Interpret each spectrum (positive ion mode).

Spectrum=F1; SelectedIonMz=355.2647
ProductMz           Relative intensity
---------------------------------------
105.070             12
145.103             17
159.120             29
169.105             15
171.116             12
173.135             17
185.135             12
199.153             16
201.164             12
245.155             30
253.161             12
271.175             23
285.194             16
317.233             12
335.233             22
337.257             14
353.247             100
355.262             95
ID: Ion formula C24H35O2+; adduct and structure open. This scan alone may not settle the call. Retention time: 5.3 min.

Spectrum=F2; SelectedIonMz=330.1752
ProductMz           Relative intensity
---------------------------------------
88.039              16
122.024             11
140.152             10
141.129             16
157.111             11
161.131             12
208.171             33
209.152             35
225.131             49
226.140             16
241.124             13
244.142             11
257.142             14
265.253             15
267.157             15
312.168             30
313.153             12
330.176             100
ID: Best ion formula, uncertain: C16H28NO4S+. This scan alone may not settle the call. (p = 0.81). Retention time: 5.1 min.
Annotated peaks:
330.176 C16H28NO4S+ (precursor)
267.157 C15H23O4+ (CH5NS lost)
241.124 C13H21O2S+ (C3H7NO2 lost)
225.131 C13H21OS+
209.152 C13H21O2+
208.171 C13H22NO+
161.131 C12H17+
141.129 C9H17O+
122.024 C6H4NO2+
88.039 C3H6NO2+

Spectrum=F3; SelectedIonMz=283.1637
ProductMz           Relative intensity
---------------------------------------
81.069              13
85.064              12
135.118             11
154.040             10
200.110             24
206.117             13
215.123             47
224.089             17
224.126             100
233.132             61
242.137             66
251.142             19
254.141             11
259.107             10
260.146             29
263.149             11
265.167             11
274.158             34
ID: Best ion formula, uncertain: C12H24N2NaO4+. This scan alone may not settle the call. (p = 0.76). Retention time: 5.4 min.
Annotated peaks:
224.089 C9H15NNaO4+ (C3H9N lost)
215.123 C9H20NaO4+ (C3H4N2 lost)
135.118 C10H15+
85.064 C5H9O+
Possible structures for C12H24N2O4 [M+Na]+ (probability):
Carisoprodol, CCCC(C)(COC(N)=O)COC(=O)NC(C)C (0.25)
none of these (0.75)

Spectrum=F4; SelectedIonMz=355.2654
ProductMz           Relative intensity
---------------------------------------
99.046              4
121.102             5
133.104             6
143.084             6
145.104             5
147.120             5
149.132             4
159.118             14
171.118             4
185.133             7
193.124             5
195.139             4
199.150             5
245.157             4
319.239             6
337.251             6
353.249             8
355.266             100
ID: Best ion formula, uncertain: C24H35O2+. Possibly formed in the source. Retention time: 5.3 min.

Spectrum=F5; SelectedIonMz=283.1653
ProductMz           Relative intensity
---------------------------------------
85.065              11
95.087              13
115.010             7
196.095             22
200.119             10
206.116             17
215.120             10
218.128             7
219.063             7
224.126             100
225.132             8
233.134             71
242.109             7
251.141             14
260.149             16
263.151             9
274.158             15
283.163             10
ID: Best ion formula, uncertain: C12H24N2NaO4+. This scan alone may not settle the call. (p = 0.56). Retention time: 5.4 min.
Annotated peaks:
283.163 C12H24N2NaO4+ (precursor)
95.087 C7H11+
85.065 C5H9O+
Possible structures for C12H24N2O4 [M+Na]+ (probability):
Carisoprodol, CCCC(C)(COC(N)=O)COC(=O)NC(C)C (0.19)
none of these (0.81)

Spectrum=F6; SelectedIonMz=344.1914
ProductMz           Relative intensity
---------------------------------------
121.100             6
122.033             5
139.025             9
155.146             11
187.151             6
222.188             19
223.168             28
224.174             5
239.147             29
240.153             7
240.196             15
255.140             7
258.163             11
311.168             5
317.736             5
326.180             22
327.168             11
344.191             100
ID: Ion C17H30NO4S+, likely [M+H]+ of C17H29NO4S; structure open. This scan alone may not settle the call. (p = 0.76). Retention time: 5.5 min.
Annotated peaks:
344.191 C17H30NO4S+ (precursor)
326.180 C17H28NO3S+ (H2O lost)
255.140 C14H23O2S+ (C3H7NO2 lost)
240.196 C14H26NO2+
239.147 C14H23OS+
223.168 C14H23O2+
187.151 C11H23S+
121.100 C9H13+

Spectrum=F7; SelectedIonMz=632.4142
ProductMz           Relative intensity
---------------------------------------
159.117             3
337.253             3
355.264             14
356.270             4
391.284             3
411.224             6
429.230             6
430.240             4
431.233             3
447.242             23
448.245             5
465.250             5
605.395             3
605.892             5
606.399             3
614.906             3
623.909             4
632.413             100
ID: Formula candidates: C36H58NO8+ (75% of fragment height). Retention time: 5.3 min.

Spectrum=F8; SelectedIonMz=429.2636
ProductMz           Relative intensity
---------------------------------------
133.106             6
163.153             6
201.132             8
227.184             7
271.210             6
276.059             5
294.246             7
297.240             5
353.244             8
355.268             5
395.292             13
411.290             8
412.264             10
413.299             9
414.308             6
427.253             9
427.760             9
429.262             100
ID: Best ion formula, uncertain: C24H38NaO5+. This scan alone may not settle the call. Retention time: 5.5 min.

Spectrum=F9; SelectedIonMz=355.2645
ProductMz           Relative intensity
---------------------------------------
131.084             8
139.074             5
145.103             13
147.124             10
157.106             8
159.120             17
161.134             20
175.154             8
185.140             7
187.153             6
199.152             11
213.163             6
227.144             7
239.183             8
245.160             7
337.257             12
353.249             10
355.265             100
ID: Best ion formula, uncertain: C24H35O2+. Possibly formed in the source. Retention time: 5.3 min.

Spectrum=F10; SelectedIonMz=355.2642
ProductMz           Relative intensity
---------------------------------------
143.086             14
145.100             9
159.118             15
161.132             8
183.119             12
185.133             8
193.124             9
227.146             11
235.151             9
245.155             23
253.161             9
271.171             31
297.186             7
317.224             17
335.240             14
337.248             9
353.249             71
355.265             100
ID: Ion formula C24H35O2+; adduct and structure open. Retention time: 5.2 min.

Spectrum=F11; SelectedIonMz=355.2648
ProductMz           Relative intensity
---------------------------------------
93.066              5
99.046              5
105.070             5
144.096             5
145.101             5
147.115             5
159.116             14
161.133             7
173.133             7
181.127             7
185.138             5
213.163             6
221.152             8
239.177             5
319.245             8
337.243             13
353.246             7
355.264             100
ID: Ion formula C24H35O2+; adduct and structure open. This scan alone may not settle the call. Retention time: 5.4 min.

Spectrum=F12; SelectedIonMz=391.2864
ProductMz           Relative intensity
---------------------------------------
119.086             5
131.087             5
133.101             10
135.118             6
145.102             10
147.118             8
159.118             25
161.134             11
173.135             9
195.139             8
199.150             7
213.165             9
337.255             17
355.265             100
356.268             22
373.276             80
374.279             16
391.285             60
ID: [M+H-H2O]+ of C24H40O5; a weak lead is cholic acid, CC(CCC(=O)O)C1CCC2C3C(O)CC4CC(O)CCC4(C)C3CC(O)C12C or something close to it. Likely class: Steroids and steroid derivatives. (p = 0.58). Retention time: 5.3 min.
Annotated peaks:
391.285 C24H39O4+ (precursor)
373.276 C24H37O3+ (H2O lost)
355.265 C24H35O2+ (2 H2O lost)
337.255 C24H33O+ (3 H2O lost)
213.165 C16H21+
195.139 C12H19O2+
161.134 C12H17+
159.118 C12H15+
147.118 C11H15+
145.102 C11H13+
135.118 C10H15+
133.101 C10H13+
119.086 C9H11+
Possible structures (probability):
3beta-Hydroxy-11-oxo-5beta-cholan-24-oic Acid, CC(CCC(=O)O)C1CCC2C3CCC4CC(O)CCC4(C)C3C(=O)CC12C as [M+H]+ (0.06)
cholic acid, CC(CCC(=O)O)C1CCC2C3C(O)CC4CC(O)CCC4(C)C3CC(O)C12C as [M+H-H2O]+ (0.04)
3a,7k-chenodeoxy-cholic-acid, CC(CCC(=O)O)C1CCC2C3C(=O)CC4CC(O)CCC4(C)C3CCC12C as [M+H]+ (0.04)
none of these (0.86)

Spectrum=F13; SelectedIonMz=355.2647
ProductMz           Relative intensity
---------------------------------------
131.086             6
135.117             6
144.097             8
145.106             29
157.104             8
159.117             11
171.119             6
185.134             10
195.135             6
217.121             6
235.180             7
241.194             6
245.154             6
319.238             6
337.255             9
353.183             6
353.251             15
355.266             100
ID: Ion formula C24H35O2+; adduct and structure open. This scan alone may not settle the call. Retention time: 5.3 min.

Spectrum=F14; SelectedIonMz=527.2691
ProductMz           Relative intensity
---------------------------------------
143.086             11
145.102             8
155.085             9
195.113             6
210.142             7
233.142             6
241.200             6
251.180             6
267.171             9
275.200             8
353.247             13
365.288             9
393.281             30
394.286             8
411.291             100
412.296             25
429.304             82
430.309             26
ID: Ion C27H43O8S+, likely [M+H]+ of C27H42O8S; structure open. This scan alone may not settle the call. (p = 0.72). Retention time: 5.4 min.
Annotated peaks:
429.304 C27H41O4+ (H2O4S lost)
411.291 C24H43O3S+
353.247 C24H33O2+
275.200 C18H27O2+
241.200 C15H29S+
155.085 C12H11+
145.102 C11H13+
143.086 C11H11+

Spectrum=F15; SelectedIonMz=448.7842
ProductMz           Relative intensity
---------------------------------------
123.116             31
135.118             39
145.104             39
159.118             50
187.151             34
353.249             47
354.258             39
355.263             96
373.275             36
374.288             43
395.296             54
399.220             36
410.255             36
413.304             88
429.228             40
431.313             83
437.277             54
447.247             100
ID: Low-mass fragments fit 135.118 C10H15+. Retention time: 5.2 min.

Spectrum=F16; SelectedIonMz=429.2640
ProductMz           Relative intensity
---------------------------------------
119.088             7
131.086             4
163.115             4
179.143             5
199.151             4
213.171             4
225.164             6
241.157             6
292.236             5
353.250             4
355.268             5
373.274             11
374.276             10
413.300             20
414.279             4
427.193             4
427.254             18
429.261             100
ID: Best ion formula, uncertain: C24H38NaO5+. This scan alone may not settle the call. Retention time: 5.2 min.

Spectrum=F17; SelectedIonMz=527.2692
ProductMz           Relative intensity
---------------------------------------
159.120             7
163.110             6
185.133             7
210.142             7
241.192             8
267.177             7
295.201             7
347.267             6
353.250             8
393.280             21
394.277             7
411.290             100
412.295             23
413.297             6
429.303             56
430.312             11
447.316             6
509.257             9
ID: Best ion formula, uncertain: C27H43O8S+. This scan alone may not settle the call. (p = 0.82). Retention time: 5.4 min.
Annotated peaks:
509.257 C27H41O7S+ (H2O lost)
429.303 C27H41O4+ (H2O4S lost)
411.290 C24H43O3S+
241.192 C18H25+
185.133 C14H17+
163.110 C11H15O+
159.120 C9H19S+

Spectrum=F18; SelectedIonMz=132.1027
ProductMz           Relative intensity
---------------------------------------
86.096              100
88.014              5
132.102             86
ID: [M+H]+ of C6H13NO2; a weak lead is Leucine, CC(C)CC(N)C(=O)O or something close to it. Likely class: Carboxylic acids and derivatives. This scan alone may not settle the call. (p = 0.56). Retention time: 5.3 min.
Annotated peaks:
132.102 C6H14NO2+ (precursor)
86.096 C5H12N+ (CH2O2 lost)
Possible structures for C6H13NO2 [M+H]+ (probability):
Leucine, CC(C)CC(N)C(=O)O (0.56)
Isoleucine, CCC(C)C(N)C(=O)O (0.06)
none of these (0.38)

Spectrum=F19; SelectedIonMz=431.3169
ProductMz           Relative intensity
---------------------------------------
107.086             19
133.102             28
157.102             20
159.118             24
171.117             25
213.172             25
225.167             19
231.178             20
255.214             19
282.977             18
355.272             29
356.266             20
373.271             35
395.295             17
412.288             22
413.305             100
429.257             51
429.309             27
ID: Ion formula C27H43O4+; adduct and structure open. Retention time: 5.1 min.

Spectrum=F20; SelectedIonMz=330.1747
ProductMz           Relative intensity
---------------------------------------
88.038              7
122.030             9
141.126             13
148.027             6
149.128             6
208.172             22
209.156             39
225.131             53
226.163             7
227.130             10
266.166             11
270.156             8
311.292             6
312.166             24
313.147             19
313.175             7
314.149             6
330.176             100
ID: Best ion formula, uncertain: C16H28NO4S+. This scan alone may not settle the call. (p = 0.67). Retention time: 5.1 min.
Annotated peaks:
330.176 C16H28NO4S+ (precursor)
313.147 C16H25O4S+ (NH3 lost)
226.163 C13H24NS+
225.131 C13H21OS+
209.156 C13H21O2+
208.172 C13H22NO+
141.126 C9H17O+
88.038 C3H6NO2+

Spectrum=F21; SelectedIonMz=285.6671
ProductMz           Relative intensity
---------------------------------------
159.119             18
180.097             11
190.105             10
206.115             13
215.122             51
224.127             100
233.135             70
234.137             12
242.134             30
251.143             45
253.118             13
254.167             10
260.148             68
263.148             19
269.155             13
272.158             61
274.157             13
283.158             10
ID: No annotation. Retention time: 5.1 min.

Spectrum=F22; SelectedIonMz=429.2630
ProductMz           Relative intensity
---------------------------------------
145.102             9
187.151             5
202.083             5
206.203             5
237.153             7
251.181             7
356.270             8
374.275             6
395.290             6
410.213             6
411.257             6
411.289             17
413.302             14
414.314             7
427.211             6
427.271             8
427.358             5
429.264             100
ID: Best ion formula, uncertain: C24H38NaO5+. This scan alone may not settle the call. Retention time: 5.5 min.

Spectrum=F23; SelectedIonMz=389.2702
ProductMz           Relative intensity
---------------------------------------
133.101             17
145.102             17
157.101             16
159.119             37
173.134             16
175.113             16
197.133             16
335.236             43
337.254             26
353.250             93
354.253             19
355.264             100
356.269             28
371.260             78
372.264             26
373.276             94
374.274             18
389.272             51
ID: Ion formula C24H37O4+; adduct and structure open. Likely class: Steroids and steroid derivatives. (p = 1.00). Retention time: 5.3 min.
Annotated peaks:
389.272 C24H37O4+ (precursor)
371.260 C24H35O3+ (H2O lost)
353.250 C24H33O2+ (2 H2O lost)
335.236 C24H31O+ (3 H2O lost)
197.133 C15H17+
175.113 C12H15O+
159.119 C12H15+
157.101 C12H13+
145.102 C11H13+
133.101 C10H13+

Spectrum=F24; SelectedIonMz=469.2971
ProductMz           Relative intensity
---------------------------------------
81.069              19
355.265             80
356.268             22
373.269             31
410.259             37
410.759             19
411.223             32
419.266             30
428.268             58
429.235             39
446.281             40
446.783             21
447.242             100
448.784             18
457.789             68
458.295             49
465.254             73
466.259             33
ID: Best ion formula, uncertain: C29H41O5+. Possibly formed in the source. Much of the strong signal is not assigned to this ion. Retention time: 5.1 min.

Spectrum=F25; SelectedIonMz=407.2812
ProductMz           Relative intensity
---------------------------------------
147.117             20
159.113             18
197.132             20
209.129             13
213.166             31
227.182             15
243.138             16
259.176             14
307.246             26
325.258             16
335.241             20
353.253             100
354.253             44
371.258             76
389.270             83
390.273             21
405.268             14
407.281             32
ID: Tentatively 3-alpha-7-beta-12-keto, CC(CCC(=O)O)C1CCC2C3C(O)CC4CC(O)CCC4(C)C3CC(=O)C12C (C24H38O5, [M+H]+). Likely class: Steroids and steroid derivatives. (p = 0.55). Retention time: 5.3 min.
Annotated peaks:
407.281 C24H39O5+ (precursor)
389.270 C24H37O4+ (H2O lost)
371.258 C24H35O3+ (2 H2O lost)
307.246 C16H35O5+
213.166 C16H21+
197.132 C15H17+
147.117 C11H15+
Possible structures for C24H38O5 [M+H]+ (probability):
3-alpha-7-beta-12-keto, CC(CCC(=O)O)C1CCC2C3C(O)CC4CC(O)CCC4(C)C3CC(=O)C12C (0.55)
3alpha,12beta-Dihydroxy-11-oxo-5beta-cholan-24-oic Acid, CC(CCC(=O)O)C1CCC2C3CCC4CC(O)CCC4(C)C3C(=O)C(O)C12C (0.05)
CC(CCC(=O)O)C1CC(=O)C2C3CCC4CC(O)CCC4(C)C3CC(O)C12C (0.04)
none of these (0.36)

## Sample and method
Organism or sample type: Mus musculus
Mass spectrometer: maXis
Study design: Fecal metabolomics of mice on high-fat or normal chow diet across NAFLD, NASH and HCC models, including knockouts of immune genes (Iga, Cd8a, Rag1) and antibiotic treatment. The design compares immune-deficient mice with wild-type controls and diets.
Treatment: high-fat diet
Time: 6 months
Health: NASH, obese, no b or t cells
Material: feces
Antibiotics: none
Extract: ethanol-water (9:1)
Strain: C57Bl/6
Method: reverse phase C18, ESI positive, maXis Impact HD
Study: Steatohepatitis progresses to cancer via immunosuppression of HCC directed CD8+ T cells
